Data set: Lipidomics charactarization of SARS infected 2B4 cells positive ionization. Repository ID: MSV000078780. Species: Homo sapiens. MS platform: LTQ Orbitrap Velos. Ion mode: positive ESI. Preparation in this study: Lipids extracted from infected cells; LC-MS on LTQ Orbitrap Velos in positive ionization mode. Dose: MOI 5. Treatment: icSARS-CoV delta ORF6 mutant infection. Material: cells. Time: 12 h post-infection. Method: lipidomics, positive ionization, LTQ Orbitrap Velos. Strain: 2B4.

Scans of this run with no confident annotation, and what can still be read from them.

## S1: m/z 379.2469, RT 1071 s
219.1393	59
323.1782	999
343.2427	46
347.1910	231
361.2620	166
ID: Tentative composition C22H35O5+. This scan alone may not settle the call. Some main peaks are unassigned, so the spectrum may be mixed.

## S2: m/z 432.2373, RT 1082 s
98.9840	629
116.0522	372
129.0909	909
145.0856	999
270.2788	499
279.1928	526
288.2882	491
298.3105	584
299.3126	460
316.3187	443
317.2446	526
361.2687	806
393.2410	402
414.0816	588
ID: Tentative composition C24H34NO6+. This scan alone may not settle the call.

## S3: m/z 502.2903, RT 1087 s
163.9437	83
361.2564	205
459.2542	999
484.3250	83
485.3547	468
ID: Tentative composition C23H46NNaO7P+. Some main peaks are unassigned, so the spectrum may be mixed.

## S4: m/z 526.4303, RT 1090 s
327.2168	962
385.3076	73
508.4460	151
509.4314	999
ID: Composition C27H60NO8+; not identified further. This scan alone may not settle the call. Some main peaks are unassigned, so the spectrum may be mixed.

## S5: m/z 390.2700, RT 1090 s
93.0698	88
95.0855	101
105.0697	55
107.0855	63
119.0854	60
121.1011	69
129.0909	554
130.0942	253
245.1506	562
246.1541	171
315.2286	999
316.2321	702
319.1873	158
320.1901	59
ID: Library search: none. No confident formula. Low-mass fragments fit 129.0909 C7H13O2+, 121.1011 C9H13+, 119.0854 C9H11+, 107.0855 C8H11+, 105.0697 C8H9+, 95.0855 C7H11+, 93.0698 C7H9+.

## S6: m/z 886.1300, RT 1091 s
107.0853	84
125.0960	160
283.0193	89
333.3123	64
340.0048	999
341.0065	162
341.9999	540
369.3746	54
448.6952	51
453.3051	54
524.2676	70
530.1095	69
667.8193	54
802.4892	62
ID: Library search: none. No confident formula. Low-mass fragments fit 125.0960 C8H13O+, 107.0853 C8H11+.

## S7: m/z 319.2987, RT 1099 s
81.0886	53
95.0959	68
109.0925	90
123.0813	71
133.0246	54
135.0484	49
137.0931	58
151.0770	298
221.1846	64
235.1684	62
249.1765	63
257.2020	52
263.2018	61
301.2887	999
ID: Tentative composition C22H39O+.
Fragment ions: 301.2887 C22H37+ (H2O lost)

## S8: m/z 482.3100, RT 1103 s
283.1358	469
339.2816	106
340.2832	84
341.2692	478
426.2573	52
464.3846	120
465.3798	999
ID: Tentative composition C26H44NO7+. Some main peaks are unassigned, so the spectrum may be mixed.

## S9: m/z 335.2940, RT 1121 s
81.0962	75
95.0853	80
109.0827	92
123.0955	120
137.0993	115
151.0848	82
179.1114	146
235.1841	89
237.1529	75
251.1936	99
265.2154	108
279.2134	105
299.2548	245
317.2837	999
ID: Tentative composition C22H39O2+.
Fragment ions: 95.0853 C7H11+; 265.2154 C17H29O2+ (C5H10 lost); 317.2837 C22H37O+ (H2O lost)

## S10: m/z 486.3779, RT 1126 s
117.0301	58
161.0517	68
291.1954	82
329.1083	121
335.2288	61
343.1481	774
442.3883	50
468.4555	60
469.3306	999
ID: Tentative composition C27H52NO6+. This scan alone may not settle the call. Some main peaks are unassigned, so the spectrum may be mixed.

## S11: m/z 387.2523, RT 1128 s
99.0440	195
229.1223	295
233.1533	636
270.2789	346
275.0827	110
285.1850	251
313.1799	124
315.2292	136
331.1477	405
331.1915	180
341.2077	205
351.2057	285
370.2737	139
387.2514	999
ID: Tentative composition C24H35O4+.
Fragment ions: 99.0440 C5H7O2+; 229.1223 C15H17O2+; 233.1533 C15H21O2+; 285.1850 C19H25O2+; 313.1799 C20H25O3+ (C4H10O lost); 331.1915 C20H27O4+ (C4H8 lost); 387.2514 C24H35O4+ precursor

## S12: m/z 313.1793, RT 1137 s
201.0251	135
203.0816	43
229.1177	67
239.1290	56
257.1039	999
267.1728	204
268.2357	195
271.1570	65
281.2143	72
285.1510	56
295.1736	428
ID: Tentative composition C20H25O3+. Some main peaks are unassigned, so the spectrum may be mixed.

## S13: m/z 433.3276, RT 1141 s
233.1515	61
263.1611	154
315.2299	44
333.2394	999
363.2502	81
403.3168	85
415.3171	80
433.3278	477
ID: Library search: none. Formula candidates: C25H46NaO4+ (97% of fragment height); C22H45N2O6+ (73% of fragment height).

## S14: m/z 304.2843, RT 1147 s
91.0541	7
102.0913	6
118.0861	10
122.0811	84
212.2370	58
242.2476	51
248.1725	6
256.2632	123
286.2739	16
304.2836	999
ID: Tentatively N,N-bis(2-hydroxyethyl)tridecan-1-amine oxide, CCCCCCCCCCCCC[N+]([O-])(CCO)CCO or a related isomer (C17H37NO3, [M+H]+). Likely class: Organonitrogen compounds.
Structure candidates for C17H37NO3 [M+H]+, most likely first: N,N-bis(2-hydroxyethyl)tridecan-1-amine oxide, CCCCCCCCCCCCC[N+]([O-])(CCO)CCO, p=0.37; other, p=0.63
Fragment ions: 91.0541 C7H7+; 102.0913 C5H12NO+; 118.0861 C5H12NO2+; 122.0811 C4H12NO3+; 212.2370 C14H30N+ (C3H8O3 lost); 242.2476 C15H32NO+ (C2H6O2 lost); 256.2632 C16H34NO+ (CH4O2 lost); 286.2739 C17H36NO2+ (H2O lost); 304.2836 C17H38NO3+ precursor

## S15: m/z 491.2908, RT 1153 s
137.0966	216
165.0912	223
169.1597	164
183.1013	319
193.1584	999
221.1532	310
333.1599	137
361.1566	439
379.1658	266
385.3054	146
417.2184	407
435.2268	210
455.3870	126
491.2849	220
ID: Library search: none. No confident formula. Low-mass fragments fit 165.0912 C10H13O2+, 137.0966 C9H13O+.

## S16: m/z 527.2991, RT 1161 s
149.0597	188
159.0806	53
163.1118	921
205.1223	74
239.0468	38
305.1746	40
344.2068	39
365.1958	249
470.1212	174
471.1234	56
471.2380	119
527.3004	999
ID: C31H43O7+; most likely C31H42O7 as [M+H]+. No structure assigned.
Structure candidates, most likely first: CC(C)(C)c1cc(CCC(=O)OCC2(COC(=O)CCc3ccc(O)c(C(C)(C)C)c3)COC2)ccc1O as [M+H]+ (in silico), p=0.17; CC(C)(C)c1cc(CCC(=O)OCC(CO)(CO)COC(=O)CCc2ccc(O)c(C(C)(C)C)c2)ccc1O as [M+H-H2O]+, p=0.10; other, p=0.73
Fragment ions: 149.0597 C9H9O2+; 159.0806 C11H11O+; 163.1118 C11H15O+; 205.1223 C13H17O2+; 305.1746 C18H25O4+; 365.1958 C20H29O6+; 471.2380 C27H35O7+ (C4H8 lost); 527.3004 C31H43O7+ precursor

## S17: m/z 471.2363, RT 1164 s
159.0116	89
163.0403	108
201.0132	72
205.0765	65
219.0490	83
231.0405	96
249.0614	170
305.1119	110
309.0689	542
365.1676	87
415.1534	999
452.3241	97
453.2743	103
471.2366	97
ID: Composition C27H35O7+; not identified further. This scan alone may not settle the call. Some main peaks are unassigned, so the spectrum may be mixed.

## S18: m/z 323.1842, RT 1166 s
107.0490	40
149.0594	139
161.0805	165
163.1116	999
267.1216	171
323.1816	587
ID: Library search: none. Formula candidates: C18H27O5+ (65% of fragment height). Top candidate: [M+H]+ of C18H26O5. If C18H27O5+: fragment formulas: 267.1216 C14H19O5+, 163.1116 C11H15O+, 161.0805 C7H13O4+, 149.0594 C9H9O2+, 107.0490 C7H7O+. Neutral losses: C4H8 to 267.1216.

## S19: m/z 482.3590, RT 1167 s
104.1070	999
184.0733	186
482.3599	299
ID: Probably LPC O-16:0, C24H52NO6P, as [M+H]+.
Fragment ions: 104.1070 C5H14NO+; 184.0733 C5H15NO4P+; 482.3599 C24H53NO6P+ precursor

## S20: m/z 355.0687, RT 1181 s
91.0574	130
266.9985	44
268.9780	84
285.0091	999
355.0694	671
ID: Reads as siloxane background ion.

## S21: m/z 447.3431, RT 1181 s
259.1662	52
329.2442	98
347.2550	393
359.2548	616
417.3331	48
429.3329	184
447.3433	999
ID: Tentative composition C26H48NaO4+. This scan alone may not settle the call.
Fragment ions: 259.1662 C15H24NaO2+; 329.2442 C20H34NaO2+; 347.2550 C20H36NaO3+; 359.2548 C21H36NaO3+ (C5H12O lost); 417.3331 C25H46NaO3+ (CH2O lost); 429.3329 C26H46NaO3+ (H2O lost); 447.3433 C26H48NaO4+ precursor

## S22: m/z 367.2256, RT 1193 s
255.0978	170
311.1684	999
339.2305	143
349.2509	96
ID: Tentative composition C24H31O3+. This ion alone may not settle the call. Some main peaks are unassigned, so the spectrum may be mixed.

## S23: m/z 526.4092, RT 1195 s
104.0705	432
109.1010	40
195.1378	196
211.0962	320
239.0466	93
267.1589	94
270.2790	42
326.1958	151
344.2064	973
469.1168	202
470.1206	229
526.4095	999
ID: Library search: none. Formula candidates: C30H56NO6+ (76% of fragment height). Top candidate: [M+H]+ of C30H55NO6. If C30H56NO6+: assigned ions: 344.2064 C17H30NO6+, 326.1958 C17H28NO5+, 270.2790 C17H36NO+, 267.1589 C15H23O4+, 211.0962 C11H15O4+, 195.1378 C12H19O2+, 109.1010 C8H13+, 104.0705 C4H10NO2+.

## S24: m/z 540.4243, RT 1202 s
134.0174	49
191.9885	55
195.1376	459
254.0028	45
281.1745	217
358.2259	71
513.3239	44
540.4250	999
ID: Tentative composition C31H58NO6+. This scan alone may not settle the call.
Fragment ions: 195.1376 C12H19O2+; 281.1745 C16H25O4+; 540.4250 C31H58NO6+ precursor

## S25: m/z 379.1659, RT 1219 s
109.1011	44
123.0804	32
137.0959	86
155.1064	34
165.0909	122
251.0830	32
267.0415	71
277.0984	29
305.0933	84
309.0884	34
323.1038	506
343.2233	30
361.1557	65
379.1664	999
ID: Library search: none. Formula candidates: C20H28O5P+ (96% of fragment height). Neutral losses: H2O to 361.1557, C4H8 to 323.1038. Low-mass fragments fit 155.1064 C9H15O2+, 137.0959 C9H13O+, 123.0804 C8H11O+, 109.1011 C8H13+.

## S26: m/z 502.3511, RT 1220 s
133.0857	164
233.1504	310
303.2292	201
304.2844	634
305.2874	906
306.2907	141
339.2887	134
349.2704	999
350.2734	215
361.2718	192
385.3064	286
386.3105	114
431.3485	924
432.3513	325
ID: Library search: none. No confident formula. Low-mass fragments fit 133.0857 C6H13O3+.

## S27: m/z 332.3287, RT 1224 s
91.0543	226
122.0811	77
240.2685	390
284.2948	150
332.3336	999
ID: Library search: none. No confident formula. Low-mass fragments fit 122.0811 C4H12NO3+, 91.0543 C7H7+.

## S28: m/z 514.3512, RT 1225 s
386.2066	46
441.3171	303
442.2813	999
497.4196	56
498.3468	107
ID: Tentative composition C31H48NO5+. This scan alone may not settle the call. Some main peaks are unassigned, so the spectrum may be mixed.

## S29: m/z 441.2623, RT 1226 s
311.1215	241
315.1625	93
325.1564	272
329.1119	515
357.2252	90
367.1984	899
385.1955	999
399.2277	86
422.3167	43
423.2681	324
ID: Composition C27H37O5+; not identified further. This scan alone may not settle the call. Some main peaks are unassigned, so the spectrum may be mixed.
